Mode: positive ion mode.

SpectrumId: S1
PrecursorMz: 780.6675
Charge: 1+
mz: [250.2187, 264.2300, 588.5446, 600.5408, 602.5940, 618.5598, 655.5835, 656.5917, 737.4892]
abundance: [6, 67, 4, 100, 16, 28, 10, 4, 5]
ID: The ion is C47H90NO7+. This scan alone may not settle the call. Eluted at 1429 s.

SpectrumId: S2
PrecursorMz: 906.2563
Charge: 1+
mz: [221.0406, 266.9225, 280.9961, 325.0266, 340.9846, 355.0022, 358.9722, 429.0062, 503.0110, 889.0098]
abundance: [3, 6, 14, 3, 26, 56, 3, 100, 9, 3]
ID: Likely siloxane background ion. This scan alone may not settle the call. Eluted at 1432 s.

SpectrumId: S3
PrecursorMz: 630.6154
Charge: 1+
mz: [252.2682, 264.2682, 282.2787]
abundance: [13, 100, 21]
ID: Tentatively the lipid Cer 42:2;O2 (C42H81NO3, [M+H-H2O]+). Eluted at 1452 s.

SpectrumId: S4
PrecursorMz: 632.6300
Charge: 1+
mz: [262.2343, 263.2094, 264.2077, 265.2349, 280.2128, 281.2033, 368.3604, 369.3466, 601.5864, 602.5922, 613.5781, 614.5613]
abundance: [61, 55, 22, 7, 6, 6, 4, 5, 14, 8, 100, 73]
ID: The ion is C42H82NO2+. This scan alone may not settle the call. Some main peaks are unassigned, so the spectrum may be mixed. Eluted at 1462 s.

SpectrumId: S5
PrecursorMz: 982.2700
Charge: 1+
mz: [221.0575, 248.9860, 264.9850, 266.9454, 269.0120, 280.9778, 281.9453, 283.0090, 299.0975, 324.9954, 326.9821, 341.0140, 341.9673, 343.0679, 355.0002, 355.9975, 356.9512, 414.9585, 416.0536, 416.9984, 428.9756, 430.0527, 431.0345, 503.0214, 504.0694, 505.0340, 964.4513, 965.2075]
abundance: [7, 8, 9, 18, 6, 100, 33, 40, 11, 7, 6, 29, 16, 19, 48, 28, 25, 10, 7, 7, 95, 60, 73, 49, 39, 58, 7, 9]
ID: Likely siloxane background ion. This scan alone may not settle the call. Eluted at 1464 s.

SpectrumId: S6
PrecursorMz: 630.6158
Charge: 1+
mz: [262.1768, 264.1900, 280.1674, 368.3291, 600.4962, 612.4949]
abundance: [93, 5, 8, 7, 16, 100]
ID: The ion is C42H80NO2+. This scan alone may not settle the call. Some main peaks are unassigned, so the spectrum may be mixed. Eluted at 1467 s.

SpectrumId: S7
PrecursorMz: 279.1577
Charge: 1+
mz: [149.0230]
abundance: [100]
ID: C16H23O4+; most likely C16H22O4 as [M+H]+. No structure assigned. Class: Benzene and substituted derivatives. This scan alone may not settle the call. Eluted at 1472 s.
Candidates for C16H22O4 [M+H]+, with the chance of each: Dibutyl phthalate, CCCCOC(=O)c1ccccc1C(=O)OCCCC (0.25) | Diisobutyl phthalate, CC(C)COC(=O)c1ccccc1C(=O)OCC(C)C (0.06) | Octyl hydrogen phthalate, CCCCCCCCOC(=O)c1ccccc1C(=O)O (0.06) | none of these (0.63)

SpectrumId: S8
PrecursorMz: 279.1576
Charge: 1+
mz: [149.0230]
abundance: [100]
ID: C16H23O4+; most likely C16H22O4 as [M+H]+. No structure assigned. Class: Benzene and substituted derivatives. Eluted at 1483 s.
Candidates for C16H22O4 [M+H]+, with the chance of each: Dibutyl phthalate, CCCCOC(=O)c1ccccc1C(=O)OCCCC (0.27) | Diisobutyl phthalate, CC(C)COC(=O)c1ccccc1C(=O)OCC(C)C (0.06) | Octyl hydrogen phthalate, CCCCCCCCOC(=O)c1ccccc1C(=O)O (0.06) | none of these (0.61)

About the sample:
Species: Homo sapiens
Mass spectrometer: LTQ Velos ETD
Clinical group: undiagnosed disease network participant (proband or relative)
Material: blood plasma
Method: LC-MS/MS lipidomics positive mode
Study: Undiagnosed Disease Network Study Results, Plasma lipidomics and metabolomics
